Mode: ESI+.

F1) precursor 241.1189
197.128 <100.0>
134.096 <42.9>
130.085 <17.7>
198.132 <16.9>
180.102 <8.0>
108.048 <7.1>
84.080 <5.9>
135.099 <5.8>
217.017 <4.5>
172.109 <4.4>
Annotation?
Losses from the precursor: CO2 to 197.128. Likely formula C11H16N2O4 ([M+H]+, ion C11H17N2O4+). A better scan would help confirm this. Confidence 0.85. Elutes at 121 s.
Structure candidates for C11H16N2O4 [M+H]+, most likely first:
  0.11 NC(CCCCn1cccc1C(=O)O)C(=O)O (in silico)
  0.89 something else

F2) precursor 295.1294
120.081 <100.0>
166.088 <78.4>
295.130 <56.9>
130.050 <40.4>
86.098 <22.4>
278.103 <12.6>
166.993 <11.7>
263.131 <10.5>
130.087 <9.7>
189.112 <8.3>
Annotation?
Losses from the precursor: NH3 to 278.103, C5H7NO3 to 166.088. Small ions: 130.050 C5H8NO3+, 120.081 C8H10N+. Possible markers: 120.081 (phenylalanine immonium). Elutes at 122 s.

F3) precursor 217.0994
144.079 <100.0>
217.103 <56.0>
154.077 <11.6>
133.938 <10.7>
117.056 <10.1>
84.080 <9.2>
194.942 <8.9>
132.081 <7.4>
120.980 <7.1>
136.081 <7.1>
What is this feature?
Unknown. Elutes at 122 s.

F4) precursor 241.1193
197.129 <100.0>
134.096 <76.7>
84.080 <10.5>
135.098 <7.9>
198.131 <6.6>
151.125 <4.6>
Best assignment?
Losses from the precursor: CO2 to 197.129. Best ion formula, uncertain: C11H17N2O4+. A better scan would help confirm this. Confidence 0.68. Elutes at 123 s.

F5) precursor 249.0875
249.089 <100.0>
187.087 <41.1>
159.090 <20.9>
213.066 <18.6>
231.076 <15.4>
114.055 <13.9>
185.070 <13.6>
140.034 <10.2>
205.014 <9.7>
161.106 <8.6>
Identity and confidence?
Losses from the precursor: H2O to 231.076, 2 H2O to 213.066, CH2O2 + H2O to 185.070. Small ions: 140.034 C6H6NO3+, 114.055 C5H8NO2+. Elutes at 126 s.

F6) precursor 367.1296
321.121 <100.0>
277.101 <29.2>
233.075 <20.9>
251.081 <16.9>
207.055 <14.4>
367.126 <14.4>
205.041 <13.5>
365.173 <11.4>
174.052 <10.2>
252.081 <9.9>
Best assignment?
Best ion formula, uncertain: C20H19N2O5+. A better scan would help confirm this. Elutes at 128 s.

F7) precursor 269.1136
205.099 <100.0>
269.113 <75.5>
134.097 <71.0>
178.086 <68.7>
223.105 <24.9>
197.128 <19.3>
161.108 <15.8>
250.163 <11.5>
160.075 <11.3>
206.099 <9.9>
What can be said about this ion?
Likely formula C12H16N2O5 ([M+H]+, ion C12H17N2O5+). A better scan would help confirm this. Confidence 0.70. Elutes at 131 s.

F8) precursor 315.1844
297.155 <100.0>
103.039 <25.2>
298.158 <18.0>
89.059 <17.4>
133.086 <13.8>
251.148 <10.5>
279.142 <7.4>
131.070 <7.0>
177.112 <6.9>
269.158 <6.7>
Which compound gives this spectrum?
Probably not a sample metabolite as such: magnesium adduct ion, MgC15H31O3S+. Confidence 0.50. Elutes at 131 s.

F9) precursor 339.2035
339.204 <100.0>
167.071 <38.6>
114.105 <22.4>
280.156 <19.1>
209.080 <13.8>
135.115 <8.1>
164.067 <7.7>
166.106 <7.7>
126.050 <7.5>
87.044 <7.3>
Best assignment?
Small ions: 87.044 C4H7O2+. Elutes at 135 s.

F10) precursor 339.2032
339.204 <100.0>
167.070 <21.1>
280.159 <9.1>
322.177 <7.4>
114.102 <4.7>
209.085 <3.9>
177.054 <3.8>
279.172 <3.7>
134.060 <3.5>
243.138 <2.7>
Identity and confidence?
Losses from the precursor: NH3 to 322.177. Small ions: 114.102 C5H12N3+. Elutes at 137 s.

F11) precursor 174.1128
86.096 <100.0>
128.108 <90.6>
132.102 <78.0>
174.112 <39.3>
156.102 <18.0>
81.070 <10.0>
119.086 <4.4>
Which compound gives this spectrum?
Losses from the precursor: H2O to 156.102, C2H2O to 132.102, CH2O2 to 128.108. Tentatively N-acetyl-l-leucine, CC(=O)NC(CC(C)C)C(=O)O or a related isomer (C8H15NO3, [M+H]+). Likely class: Carboxylic acids and derivatives. Confidence 0.62. Elutes at 149 s.
Structure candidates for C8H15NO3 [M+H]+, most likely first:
  0.62 N-acetyl-l-leucine, CC(=O)NC(CC(C)C)C(=O)O
  0.06 N-Acetyl-allo-isoleucine, CCC(C)C(NC(C)=O)C(=O)O
  0.06 N-acetyl-d-norleucine, CCCCC(NC(C)=O)C(=O)O
  0.26 something else

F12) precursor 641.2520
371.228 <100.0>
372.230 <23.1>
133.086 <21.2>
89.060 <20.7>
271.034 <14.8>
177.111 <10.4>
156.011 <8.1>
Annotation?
Small ions: 133.086 C6H13O3+, 89.060 C4H9O2+. Possible markers: 133.086 (polyethylene glycol unit), 89.060 (polyethylene glycol unit). Elutes at 150 s.

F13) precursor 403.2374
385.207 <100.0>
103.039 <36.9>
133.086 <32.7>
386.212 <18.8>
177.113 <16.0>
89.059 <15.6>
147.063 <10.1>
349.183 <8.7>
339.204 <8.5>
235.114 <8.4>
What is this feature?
Probably not a sample metabolite as such: magnesium adduct ion, MgC14H36N4O6Na+. Confidence 0.73. Elutes at 151 s.

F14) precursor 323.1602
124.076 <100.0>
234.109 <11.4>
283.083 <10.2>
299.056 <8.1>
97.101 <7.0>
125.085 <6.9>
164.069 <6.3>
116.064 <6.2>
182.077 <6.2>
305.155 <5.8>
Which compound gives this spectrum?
Likely formula C16H22N2O5 ([M+H]+, ion C16H23N2O5+). Confidence 0.78. Elutes at 154 s.

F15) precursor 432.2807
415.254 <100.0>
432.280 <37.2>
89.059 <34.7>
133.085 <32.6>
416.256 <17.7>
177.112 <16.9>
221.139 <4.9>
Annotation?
Losses from the precursor: NH3 to 415.254. Likely Nonaethylene glycol, OCCOCCOCCOCCOCCOCCOCCOCCOCCO (C18H38O10, [M+NH4]+). Likely class: Organooxygen compounds. Confidence 0.87. Elutes at 155 s.
Structure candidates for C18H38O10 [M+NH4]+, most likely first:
  0.87 Nonaethylene glycol, OCCOCCOCCOCCOCCOCCOCCOCCOCCO
  0.13 something else

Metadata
Organism or sample type: Homo sapiens
Acquired on: maXis impact HD
Study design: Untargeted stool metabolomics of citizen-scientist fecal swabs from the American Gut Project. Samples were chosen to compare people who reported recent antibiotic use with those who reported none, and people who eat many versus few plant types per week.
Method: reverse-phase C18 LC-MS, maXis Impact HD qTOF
Extract: 90% ethanol-water
Material: stool (fecal swab)
Title: American Gut Phase 1 - Metabolomics
